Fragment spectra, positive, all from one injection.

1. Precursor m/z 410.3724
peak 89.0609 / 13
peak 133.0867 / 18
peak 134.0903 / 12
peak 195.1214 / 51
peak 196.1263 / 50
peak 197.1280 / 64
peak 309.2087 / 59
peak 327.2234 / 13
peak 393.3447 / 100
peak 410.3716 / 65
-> Neutral losses: NH3 to 393.3447. Fragments with one fitting formula: 89.0609 C4H9O2+. No formula scored well. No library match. It comes off at 2.6 min.

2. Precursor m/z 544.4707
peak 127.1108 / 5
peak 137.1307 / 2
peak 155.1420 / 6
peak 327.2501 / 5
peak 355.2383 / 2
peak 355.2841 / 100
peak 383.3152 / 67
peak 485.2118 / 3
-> Candidate ion formulas, none certain: C35H62NO3+ 0.62. The first would be C35H61NO3 as [M+H]+. Under C35H62NO3+: main product ions: 155.1420 C10H19O+, 127.1108 C8H15O+. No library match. It comes off at 2.6 min.

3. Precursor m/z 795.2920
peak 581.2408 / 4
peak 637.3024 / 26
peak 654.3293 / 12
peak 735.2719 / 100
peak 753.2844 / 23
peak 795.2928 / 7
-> Neutral losses: C2H2O to 753.2844, C2H4O2 to 735.2719. No formula scored well. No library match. It comes off at 2.7 min.

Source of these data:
Run type: pooled QC
Method: positive mode
Dataset: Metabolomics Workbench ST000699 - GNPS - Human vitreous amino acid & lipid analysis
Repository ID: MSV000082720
